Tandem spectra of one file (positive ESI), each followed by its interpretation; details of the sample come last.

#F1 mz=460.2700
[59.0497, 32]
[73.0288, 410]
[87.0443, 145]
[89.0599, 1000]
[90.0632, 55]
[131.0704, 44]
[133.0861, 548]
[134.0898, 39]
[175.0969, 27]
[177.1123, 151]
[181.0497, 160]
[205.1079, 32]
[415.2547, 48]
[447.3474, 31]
Formula candidates: C26H38NO6+ 0.81. Assuming C26H38NO6+: fragment formulas: 181.0497 C9H9O4+, 131.0704 C6H11O3+, 87.0443 C4H7O2+, 73.0288 C3H5O2+. Eluted at 127 s.

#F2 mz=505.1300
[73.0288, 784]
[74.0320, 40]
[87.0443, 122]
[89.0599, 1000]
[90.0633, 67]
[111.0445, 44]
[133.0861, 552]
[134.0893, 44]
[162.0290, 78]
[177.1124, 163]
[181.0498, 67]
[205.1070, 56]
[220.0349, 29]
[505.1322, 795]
Tentatively 4-Hydroxy-2-methoxyphenol 1-O-(6-O-syringoyl)glucoside, COc1cc(O)ccc1OC1OC(COC(=O)c2cc(OC)c(O)c(OC)c2)C(O)C(O)C1O or a related isomer (C22H26O12, [M+Na]+). Class: Tannins. Confidence 0.52. Eluted at 128 s.
Candidates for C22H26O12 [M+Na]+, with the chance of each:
  0.18 4-Hydroxy-2-methoxyphenol 1-O-(6-O-syringoyl)glucoside, COc1cc(O)ccc1OC1OC(COC(=O)c2cc(OC)c(O)c(OC)c2)C(O)C(O)C1O
  0.12 COc1cc(OC2OC(COC(=O)c3cc(OC)c(O)c(OC)c3)C(O)C(O)C2O)ccc1O
  0.70 other
Peak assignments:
  505.1322 precursor
  205.1070 C9H17O5+
  181.0498 C9H9O4+
  177.1124 C8H17O4+
  133.0861 C6H13O3+
  111.0445 C6H7O2+
  89.0599 C4H9O2+
  87.0443 C4H7O2+
  73.0288 C3H5O2+

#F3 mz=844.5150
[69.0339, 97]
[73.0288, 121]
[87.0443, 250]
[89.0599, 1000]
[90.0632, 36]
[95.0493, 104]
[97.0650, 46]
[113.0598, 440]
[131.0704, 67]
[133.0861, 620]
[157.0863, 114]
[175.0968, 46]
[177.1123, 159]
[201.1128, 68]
Fragments with one fitting formula: 157.0863 C8H13O3+, 133.0861 C6H13O3+, 131.0704 C6H11O3+, 95.0493 C6H7O+, 89.0599 C4H9O2+, 87.0443 C4H7O2+, 73.0288 C3H5O2+, 69.0339 C4H5O+. Commonly read as 133.0861 (polyethylene glycol unit), 89.0599 (polyethylene glycol unit), though other structures fit. Eluted at 129 s.

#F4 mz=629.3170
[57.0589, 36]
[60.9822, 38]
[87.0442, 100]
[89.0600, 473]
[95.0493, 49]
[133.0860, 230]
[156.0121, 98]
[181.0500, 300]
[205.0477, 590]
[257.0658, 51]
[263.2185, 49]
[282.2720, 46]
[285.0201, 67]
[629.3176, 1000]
[M+K]+ of C26H54O14; best candidate, uncertain: HO-PEG13-OH, OCCOCCOCCOCCOCCOCCOCCOCCOCCOCCOCCOCCOCCO. This ion alone may not settle the call. Confidence 0.54. Eluted at 129 s.
Peak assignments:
  629.3176 precursor
  257.0658 C11H13O7+
  205.0477 C6H14KO5+
  181.0500 C9H9O4+
  133.0860 C6H13O3+
  95.0493 C6H7O+
  89.0600 C4H9O2+
  87.0442 C4H7O2+

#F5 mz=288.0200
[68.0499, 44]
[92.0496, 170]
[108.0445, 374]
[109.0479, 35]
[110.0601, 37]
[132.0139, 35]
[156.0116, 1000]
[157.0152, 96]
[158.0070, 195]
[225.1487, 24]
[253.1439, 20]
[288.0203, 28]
[M+H]+ of C10H10ClN3O3S; best candidate, uncertain: Cc1onc(NS(=O)(=O)c2ccc(N)cc2)c1Cl. Confidence 0.67. Eluted at 130 s.
Candidates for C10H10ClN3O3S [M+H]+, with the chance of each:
  0.67 Cc1onc(NS(=O)(=O)c2ccc(N)cc2)c1Cl
  0.33 other
Peak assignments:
  288.0203 precursor
  156.0116 C6H6NO2S+
  108.0445 C6H6NO+
  92.0496 C6H6N+
  68.0499 C4H6N+

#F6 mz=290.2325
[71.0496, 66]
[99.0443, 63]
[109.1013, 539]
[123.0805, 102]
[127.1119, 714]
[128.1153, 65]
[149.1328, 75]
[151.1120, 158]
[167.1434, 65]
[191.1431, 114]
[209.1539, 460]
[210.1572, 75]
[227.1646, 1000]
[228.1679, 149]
Likely formula C15H28O4 ([M+NH4]+, ion C15H32NO4+). Confidence 0.85. Eluted at 131 s.
Peak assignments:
  227.1646 C13H23O3+ (C2H9NO lost)
  209.1539 C13H21O2+ (C2H11NO2 lost)
  191.1431 C13H19O+ (C2H13NO3 lost)
  151.1120 C10H15O+
  149.1328 C11H17+
  127.1119 C8H15O+
  123.0805 C8H11O+
  109.1013 C8H13+
  99.0443 C5H7O2+
  71.0496 C4H7O+

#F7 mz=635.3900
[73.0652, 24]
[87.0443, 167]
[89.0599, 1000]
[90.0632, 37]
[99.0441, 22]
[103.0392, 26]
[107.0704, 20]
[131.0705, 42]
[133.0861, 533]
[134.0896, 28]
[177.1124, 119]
[M+H]+ of C28H58O15, probably HO-PEG14-OH, OCCOCCOCCOCCOCCOCCOCCOCCOCCOCCOCCOCCOCCOCCO. Confidence 0.83. Eluted at 131 s.
Candidates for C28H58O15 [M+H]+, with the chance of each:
  0.83 HO-PEG14-OH, OCCOCCOCCOCCOCCOCCOCCOCCOCCOCCOCCOCCOCCOCCO
  0.17 other
Peak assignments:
  177.1124 C8H17O4+ (*CCOCCOCCOCCO)
  133.0861 C6H13O3+ (*CCOCCOCCO)
  131.0705 C6H11O3+
  89.0599 C4H9O2+ (*CCOCCO)
  87.0443 C4H7O2+

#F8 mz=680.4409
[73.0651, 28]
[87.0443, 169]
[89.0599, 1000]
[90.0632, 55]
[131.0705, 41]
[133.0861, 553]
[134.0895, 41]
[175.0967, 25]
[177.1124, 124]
Likely formula C30H62O15 ([M+NH4]+, ion C30H66NO15+). Class: Organooxygen compounds. Confidence 0.87. Eluted at 131 s.
Candidates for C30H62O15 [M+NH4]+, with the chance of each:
  0.43 CCOCCOCCOCCOCCOCCOCCOCCOCCOCCOCCOCCOCCOCCOCCO
  0.17 OCCOCCOCCOCCOCCOCCOCCCCOCCOCCOCCOCCOCCOCCOCCO
  0.40 other
Peak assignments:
  177.1124 C8H17O4+
  133.0861 C6H13O3+
  131.0705 C6H11O3+
  89.0599 C4H9O2+
  87.0443 C4H7O2+

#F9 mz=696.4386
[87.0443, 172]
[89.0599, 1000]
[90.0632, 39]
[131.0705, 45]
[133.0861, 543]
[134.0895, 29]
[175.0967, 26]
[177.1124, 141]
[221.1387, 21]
[M+NH4]+ of C30H62O16, probably HO-PEG15-OH, OCCOCCOCCOCCOCCOCCOCCOCCOCCOCCOCCOCCOCCOCCOCCO. Class: Organooxygen compounds. Confidence 0.89. Eluted at 132 s.
Candidates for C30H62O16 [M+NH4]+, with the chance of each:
  0.89 HO-PEG15-OH, OCCOCCOCCOCCOCCOCCOCCOCCOCCOCCOCCOCCOCCOCCOCCO
  0.11 other
Peak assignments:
  177.1124 C8H17O4+ (*CCOCCOCCOCCO)
  133.0861 C6H13O3+ (*CCOCCOCCO)
  131.0705 C6H11O3+
  89.0599 C4H9O2+ (*CCOCCO)
  87.0443 C4H7O2+

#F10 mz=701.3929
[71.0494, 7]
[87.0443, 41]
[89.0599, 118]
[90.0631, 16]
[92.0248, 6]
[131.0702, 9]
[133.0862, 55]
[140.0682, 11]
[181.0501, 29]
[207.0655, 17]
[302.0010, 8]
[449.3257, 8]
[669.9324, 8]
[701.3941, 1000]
[M+Na]+ of C30H62O16, probably HO-PEG15-OH, OCCOCCOCCOCCOCCOCCOCCOCCOCCOCCOCCOCCOCCOCCOCCO. This ion alone may not settle the call. Confidence 0.84. Eluted at 133 s.
Peak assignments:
  701.3941 precursor
  449.3257 C27H45O5+
  207.0655 C11H11O4+
  181.0501 C9H9O4+
  133.0862 C6H13O3+ (*CCOCCOCCO)
  131.0702 C6H11O3+
  89.0599 C4H9O2+ (*CCOCCO)
  87.0443 C4H7O2+
  71.0494 C4H7O+

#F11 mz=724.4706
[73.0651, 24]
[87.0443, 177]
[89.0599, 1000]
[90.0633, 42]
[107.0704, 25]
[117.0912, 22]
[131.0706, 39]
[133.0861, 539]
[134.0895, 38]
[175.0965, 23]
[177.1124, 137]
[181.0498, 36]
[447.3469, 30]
Best ion formula, uncertain: C32H70NO16+. Confidence 0.59. Eluted at 133 s.
Candidates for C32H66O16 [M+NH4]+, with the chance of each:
  0.11 OCCOCCOCCOCCOCCOCCOCCOCCCCOCCOCCOCCOCCOCCOCCOCCO (in silico)
  0.04 CCOCCOCCOCCOCCOCCOCCOCCOCCOCCOCCOCCOCCOCCOCCOCCO
  0.85 other
Peak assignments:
  177.1124 C8H17O4+
  133.0861 C6H13O3+
  89.0599 C4H9O2+
  87.0443 C4H7O2+

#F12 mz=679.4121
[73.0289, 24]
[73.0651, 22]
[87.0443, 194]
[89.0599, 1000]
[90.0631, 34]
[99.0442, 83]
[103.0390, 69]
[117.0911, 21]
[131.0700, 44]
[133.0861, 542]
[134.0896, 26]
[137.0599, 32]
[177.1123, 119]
[M+H]+ of C30H62O16, probably HO-PEG15-OH, OCCOCCOCCOCCOCCOCCOCCOCCOCCOCCOCCOCCOCCOCCOCCO. Class: Organooxygen compounds. Confidence 0.86. Eluted at 134 s.
Candidates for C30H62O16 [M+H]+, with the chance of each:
  0.86 HO-PEG15-OH, OCCOCCOCCOCCOCCOCCOCCOCCOCCOCCOCCOCCOCCOCCOCCO
  0.14 other
Peak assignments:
  177.1123 C8H17O4+ (*CCOCCOCCOCCO)
  133.0861 C6H13O3+ (*CCOCCOCCO)
  131.0700 C6H11O3+
  103.0390 C4H7O3+
  99.0442 C5H7O2+
  89.0599 C4H9O2+ (*CCOCCO)
  87.0443 C4H7O2+

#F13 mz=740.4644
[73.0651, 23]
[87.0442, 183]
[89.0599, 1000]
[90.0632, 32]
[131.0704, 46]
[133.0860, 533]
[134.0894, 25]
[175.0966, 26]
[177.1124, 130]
[M+NH4]+ of C32H66O17, probably HO-PEG16-OH, OCCOCCOCCOCCOCCOCCOCCOCCOCCOCCOCCOCCOCCOCCOCCOCCO. Class: Organooxygen compounds. Confidence 0.84. Eluted at 135 s.
Candidates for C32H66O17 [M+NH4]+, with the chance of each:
  0.84 HO-PEG16-OH, OCCOCCOCCOCCOCCOCCOCCOCCOCCOCCOCCOCCOCCOCCOCCOCCO
  0.16 other
Peak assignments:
  177.1124 C8H17O4+ (*CCOCCOCCOCCO)
  133.0860 C6H13O3+ (*CCOCCOCCO)
  131.0704 C6H11O3+
  89.0599 C4H9O2+ (*CCOCCO)
  87.0442 C4H7O2+

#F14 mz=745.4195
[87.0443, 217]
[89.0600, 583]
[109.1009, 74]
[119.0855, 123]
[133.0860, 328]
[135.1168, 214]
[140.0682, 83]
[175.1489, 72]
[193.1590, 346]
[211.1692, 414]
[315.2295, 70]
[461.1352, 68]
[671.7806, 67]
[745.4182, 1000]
[M+Na]+ of C32H66O17; best candidate, uncertain: HO-PEG16-OH, OCCOCCOCCOCCOCCOCCOCCOCCOCCOCCOCCOCCOCCOCCOCCOCCO. This scan alone may not settle the call. Confidence 0.57. Eluted at 136 s.
Candidates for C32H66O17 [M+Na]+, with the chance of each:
  0.57 HO-PEG16-OH, OCCOCCOCCOCCOCCOCCOCCOCCOCCOCCOCCOCCOCCOCCOCCOCCO
  0.04 CCOC(O)COCCOCCOCCOCCOCCOCCOCCOCCOCCOCCOCCOCCOCCOCCO
  0.39 other
Peak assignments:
  745.4182 precursor
  211.1692 C13H23O2+
  193.1590 C13H21O+
  175.1489 C13H19+
  135.1168 C10H15+
  133.0860 C6H13O3+
  119.0855 C9H11+
  109.1009 C8H13+
  89.0600 C4H9O2+
  87.0443 C4H7O2+

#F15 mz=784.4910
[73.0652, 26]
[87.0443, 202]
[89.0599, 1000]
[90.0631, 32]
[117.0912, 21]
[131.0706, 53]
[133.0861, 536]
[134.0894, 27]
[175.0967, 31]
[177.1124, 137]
[M+NH4]+ of C34H70O18, probably HO-PEG17-OH, OCCOCCOCCOCCOCCOCCOCCOCCOCCOCCOCCOCCOCCOCCOCCOCCOCCO. Class: Organooxygen compounds. Confidence 0.87. Eluted at 137 s.
Candidates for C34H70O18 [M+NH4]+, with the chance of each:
  0.87 HO-PEG17-OH, OCCOCCOCCOCCOCCOCCOCCOCCOCCOCCOCCOCCOCCOCCOCCOCCOCCO
  0.13 other
Peak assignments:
  177.1124 C8H17O4+ (*CCOCCOCCOCCO)
  133.0861 C6H13O3+ (*CCOCCOCCO)
  131.0706 C6H11O3+
  89.0599 C4H9O2+ (*CCOCCO)
  87.0443 C4H7O2+

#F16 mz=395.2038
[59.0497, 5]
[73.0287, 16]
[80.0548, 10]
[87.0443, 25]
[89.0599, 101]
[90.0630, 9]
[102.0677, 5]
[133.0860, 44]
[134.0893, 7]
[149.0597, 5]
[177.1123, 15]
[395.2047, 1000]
Likely formula C19H32O7 ([M+Na]+, ion C19H32NaO7+). This ion alone may not settle the call. Confidence 0.87. Eluted at 137 s.
Peak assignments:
  395.2047 precursor
  177.1123 C8H17O4+
  149.0597 C9H9O2+
  133.0860 C6H13O3+
  89.0599 C4H9O2+
  87.0443 C4H7O2+
  73.0287 C3H5O2+
  59.0497 C3H7O+

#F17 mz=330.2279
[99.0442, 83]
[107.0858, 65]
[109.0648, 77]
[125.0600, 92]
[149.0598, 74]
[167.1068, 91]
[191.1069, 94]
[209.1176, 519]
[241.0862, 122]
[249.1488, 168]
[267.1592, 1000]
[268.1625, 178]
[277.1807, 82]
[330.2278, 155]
Likely formula C17H28O5 ([M+NH4]+, ion C17H32NO5+). Confidence 0.83. Eluted at 138 s.
Candidates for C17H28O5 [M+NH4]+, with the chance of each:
  0.22 Arteether, CCOC1OC2OC3(C)CCC4C(C)CCC(C1C)C24OO3
  0.78 other
Peak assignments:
  330.2278 precursor
  277.1807 C17H25O3+ (2 H2O + NH3 lost)
  267.1592 C15H23O4+ (C2H9NO lost)
  249.1488 C15H21O3+ (C2H11NO2 lost)
  167.1068 C10H15O2+
  149.0598 C9H9O2+
  125.0600 C7H9O2+
  109.0648 C7H9O+
  107.0858 C8H11+
  99.0442 C5H7O2+

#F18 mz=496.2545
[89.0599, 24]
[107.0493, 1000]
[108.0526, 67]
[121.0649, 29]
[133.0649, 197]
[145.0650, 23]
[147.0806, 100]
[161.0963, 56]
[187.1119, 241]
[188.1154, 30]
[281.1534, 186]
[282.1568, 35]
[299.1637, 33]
Tentatively OCC1OC(OC(CCc2ccc(O)cc2)CC(O)CCc2ccc(O)cc2)C(O)C(O)C1O or a related isomer (C25H34O9, [M+NH4]+). Confidence 0.52. Eluted at 139 s.
Candidates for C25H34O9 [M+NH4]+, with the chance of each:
  0.52 OCC1OC(OC(CCc2ccc(O)cc2)CC(O)CCc2ccc(O)cc2)C(O)C(O)C1O
  0.06 OCC1OC(OC(CCc2ccc(O)cc2)C(O)CCCc2ccc(O)cc2)C(O)C(O)C1O
  0.42 other
Peak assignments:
  187.1119 C13H15O+
  161.0963 C11H13O+
  147.0806 C10H11O+
  133.0649 C9H9O+
  107.0493 C7H7O+

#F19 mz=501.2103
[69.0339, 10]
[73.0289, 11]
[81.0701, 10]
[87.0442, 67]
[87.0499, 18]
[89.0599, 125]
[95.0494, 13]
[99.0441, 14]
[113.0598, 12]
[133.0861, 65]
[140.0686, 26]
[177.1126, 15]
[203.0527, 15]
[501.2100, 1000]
Best ion formula, uncertain: C25H34NaO9+. This scan alone may not settle the call. Confidence 0.81. Eluted at 140 s.
Peak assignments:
  501.2100 precursor
  203.0527 C6H12NaO6+
  177.1126 C8H17O4+
  133.0861 C6H13O3+
  113.0598 C6H9O2+
  99.0441 C5H7O2+
  95.0494 C6H7O+
  89.0599 C4H9O2+
  87.0442 C4H7O2+
  81.0701 C6H9+
  73.0289 C3H5O2+
  69.0339 C4H5O+

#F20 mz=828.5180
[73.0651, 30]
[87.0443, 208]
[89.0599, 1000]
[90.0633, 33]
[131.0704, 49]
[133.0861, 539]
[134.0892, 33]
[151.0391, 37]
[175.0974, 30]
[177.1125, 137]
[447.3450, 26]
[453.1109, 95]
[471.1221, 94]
[M+NH4]+ of C36H74O19; best candidate, uncertain: OCCOCCOCCOCCOCCOCCOCCOCCOCCOCCOCCOCCOCCOCCOCCOCCOCCOCCO. Class: Organooxygen compounds. Confidence 0.70. Eluted at 140 s.
Candidates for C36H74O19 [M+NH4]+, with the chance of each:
  0.70 OCCOCCOCCOCCOCCOCCOCCOCCOCCOCCOCCOCCOCCOCCOCCOCCOCCOCCO
  0.30 other
Peak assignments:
  177.1125 C8H17O4+
  133.0861 C6H13O3+
  131.0704 C6H11O3+
  89.0599 C4H9O2+
  87.0443 C4H7O2+

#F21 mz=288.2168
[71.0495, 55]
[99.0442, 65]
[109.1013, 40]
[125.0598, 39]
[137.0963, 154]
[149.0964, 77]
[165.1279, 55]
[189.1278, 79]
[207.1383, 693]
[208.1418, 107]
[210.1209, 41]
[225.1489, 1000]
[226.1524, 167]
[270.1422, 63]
Likely formula C15H26O4 ([M+NH4]+, ion C15H30NO4+). Confidence 0.83. Eluted at 141 s.
Peak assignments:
  225.1489 C13H21O3+ (C2H9NO lost)
  207.1383 C13H19O2+ (C2H11NO2 lost)
  189.1278 C13H17O+ (C2H13NO3 lost)
  149.0964 C10H13O+
  137.0963 C9H13O+
  109.1013 C8H13+
  99.0442 C5H7O2+
  71.0495 C4H7O+

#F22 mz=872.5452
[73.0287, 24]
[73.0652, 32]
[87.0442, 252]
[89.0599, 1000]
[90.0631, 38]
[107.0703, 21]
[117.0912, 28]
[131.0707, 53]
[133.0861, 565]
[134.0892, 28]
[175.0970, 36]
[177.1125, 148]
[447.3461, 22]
[M+NH4]+ of C38H78O20, probably OCCOCCOCCOCCOCCOCCOCCOCCOCCOCCOCCOCCOCCOCCOCCOCCOCCOCCOCCO. Class: Organooxygen compounds. Confidence 0.73. Eluted at 141 s.
Candidates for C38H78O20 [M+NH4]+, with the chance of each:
  0.73 OCCOCCOCCOCCOCCOCCOCCOCCOCCOCCOCCOCCOCCOCCOCCOCCOCCOCCOCCO
  0.27 other
Peak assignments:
  177.1125 C8H17O4+ (*CCOCCOCCOCCO)
  133.0861 C6H13O3+ (*CCOCCOCCO)
  131.0707 C6H11O3+
  89.0599 C4H9O2+ (*CCOCCO)
  87.0442 C4H7O2+

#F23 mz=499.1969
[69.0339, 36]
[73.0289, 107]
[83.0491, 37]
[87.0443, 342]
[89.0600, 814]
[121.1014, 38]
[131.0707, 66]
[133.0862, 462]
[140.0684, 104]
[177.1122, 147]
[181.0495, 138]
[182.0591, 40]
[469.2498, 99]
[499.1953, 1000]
Best ion formula, uncertain: C25H32NaO9+. This ion alone may not settle the call. Confidence 0.53. Eluted at 142 s.
Peak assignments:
  499.1953 precursor
  181.0495 C9H9O4+
  177.1122 C8H17O4+
  133.0862 C6H13O3+
  131.0707 C6H11O3+
  121.1014 C9H13+
  89.0600 C4H9O2+
  87.0443 C4H7O2+
  83.0491 C5H7O+
  73.0289 C3H5O2+
  69.0339 C4H5O+

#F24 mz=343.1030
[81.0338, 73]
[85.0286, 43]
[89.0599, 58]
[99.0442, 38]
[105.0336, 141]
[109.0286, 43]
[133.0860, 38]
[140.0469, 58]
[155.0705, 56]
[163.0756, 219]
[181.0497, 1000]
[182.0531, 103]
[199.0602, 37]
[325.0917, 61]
Tentatively COc1cc(C(=O)OCC2OC(O)C(O)C(O)C2O)cc(OC)c1O or a related isomer (C15H20O10, [M+H-H2O]+). Class: Tannins. Confidence 0.55. Eluted at 142 s.
Candidates, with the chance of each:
  0.55 COc1cc(C(=O)OCC2OC(O)C(O)C(O)C2O)cc(OC)c1O as [M+H-H2O]+
  0.09 Benzoic acid + 1O, 2MeO, O-Hex, COc1cc(C(=O)OC2OC(CO)C(O)C(O)C2O)cc(OC)c1O as [M+H-H2O]+
  0.03 COc1cc2cc(OC)c1OC1OC(COC2=O)C(O)C(O)C1O as [M+H]+
  0.33 other
Peak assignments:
  325.0917 C15H17O8+ (H2O lost)
  181.0497 C9H9O4+
  163.0756 C10H11O2+
  155.0705 C8H11O3+
  109.0286 C6H5O2+
  105.0336 C7H5O+
  89.0599 C4H9O2+
  85.0286 C4H5O2+
  81.0338 C5H5O+

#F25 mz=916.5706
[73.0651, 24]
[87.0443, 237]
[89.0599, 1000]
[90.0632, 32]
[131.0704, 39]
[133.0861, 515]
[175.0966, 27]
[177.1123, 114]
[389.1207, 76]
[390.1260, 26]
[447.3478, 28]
[M+NH4]+ of C40H82O21, probably OCCOCCOCCOCCOCCOCCOCCOCCOCCOCCOCCOCCOCCOCCOCCOCCOCCOCCOCCOCCO. Class: Organooxygen compounds. Confidence 0.77. Eluted at 143 s.
Candidates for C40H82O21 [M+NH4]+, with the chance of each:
  0.77 OCCOCCOCCOCCOCCOCCOCCOCCOCCOCCOCCOCCOCCOCCOCCOCCOCCOCCOCCOCCO
  0.23 other
Peak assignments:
  177.1123 C8H17O4+ (*CCOCCOCCOCCO)
  133.0861 C6H13O3+ (*CCOCCOCCO)
  89.0599 C4H9O2+ (*CCOCCO)
  87.0443 C4H7O2+

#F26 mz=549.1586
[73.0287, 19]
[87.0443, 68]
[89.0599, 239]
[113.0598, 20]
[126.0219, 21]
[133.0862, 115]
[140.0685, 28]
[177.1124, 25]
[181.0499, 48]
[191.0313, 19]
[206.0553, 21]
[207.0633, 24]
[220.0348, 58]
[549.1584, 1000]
Tentatively COc1cc(C(=O)OCC2OC(Oc3cc(OC)c(OC)c(OC)c3)C(O)C(O)C2O)cc(OC)c1O or a related isomer (C24H30O13, [M+Na]+). Class: Tannins. Confidence 0.52. Eluted at 144 s.
Peak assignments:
  549.1584 precursor
  220.0348 C9H9NaO5+•
  207.0633 C9H12NaO4+
  191.0313 C8H8NaO4+
  181.0499 C9H9O4+
  177.1124 C8H17O4+
  133.0862 C6H13O3+
  113.0598 C6H9O2+
  89.0599 C4H9O2+
  87.0443 C4H7O2+
  73.0287 C3H5O2+

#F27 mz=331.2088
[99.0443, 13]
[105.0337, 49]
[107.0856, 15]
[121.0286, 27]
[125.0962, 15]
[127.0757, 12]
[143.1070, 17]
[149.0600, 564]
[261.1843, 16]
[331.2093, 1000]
The ion is C15H32NaO6+. This ion alone may not settle the call. Eluted at 145 s.

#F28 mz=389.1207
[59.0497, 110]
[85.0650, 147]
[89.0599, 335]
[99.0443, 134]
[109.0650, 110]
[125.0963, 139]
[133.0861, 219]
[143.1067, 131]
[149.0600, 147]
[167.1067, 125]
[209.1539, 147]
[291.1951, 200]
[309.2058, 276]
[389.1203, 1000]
Fragments with one fitting formula: 133.0861 C6H13O3+, 125.0963 C8H13O+, 109.0650 C7H9O+, 99.0443 C5H7O2+, 89.0599 C4H9O2+, 85.0650 C5H9O+, 59.0497 C3H7O+. Commonly read as 133.0861 (polyethylene glycol unit), 89.0599 (polyethylene glycol unit), though other structures fit. Eluted at 145 s.

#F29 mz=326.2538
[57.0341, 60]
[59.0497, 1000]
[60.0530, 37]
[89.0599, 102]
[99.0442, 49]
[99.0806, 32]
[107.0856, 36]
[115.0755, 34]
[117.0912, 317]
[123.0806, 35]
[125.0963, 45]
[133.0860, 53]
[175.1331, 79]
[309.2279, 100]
[M+NH4]+ of C15H32O6; best candidate, uncertain: PPG (5), CC(O)COC(C)COC(C)COC(C)COC(C)CO. Class: Organooxygen compounds. Confidence 0.67. Eluted at 145 s.
Candidates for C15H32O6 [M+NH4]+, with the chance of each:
  0.67 PPG (5), CC(O)COC(C)COC(C)COC(C)COC(C)CO
  0.09 OCCCOCCCOCCCOCCCOCCCO
  0.03 CC(O)COCC(C)OC(C)COCC(C)OC(C)CO
  0.21 other
Peak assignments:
  309.2279 C15H33O6+ (NH3 lost)
  175.1331 C9H19O3+
  133.0860 C6H13O3+
  125.0963 C8H13O+
  117.0912 C6H13O2+
  99.0442 C5H7O2+
  89.0599 C4H9O2+
  59.0497 C3H7O+
  57.0341 C3H5O+

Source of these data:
Sample origin: Homo sapiens
Acquired on: Q Exactive
Study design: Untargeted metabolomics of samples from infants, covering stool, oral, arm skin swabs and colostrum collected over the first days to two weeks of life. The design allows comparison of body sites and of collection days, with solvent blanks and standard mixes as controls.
Time: day 6
Extract: ethanol-water (9:1)
Method: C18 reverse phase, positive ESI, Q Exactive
Material: feces
Tags: SEED, untargeted metabolomics, fecal
MassIVE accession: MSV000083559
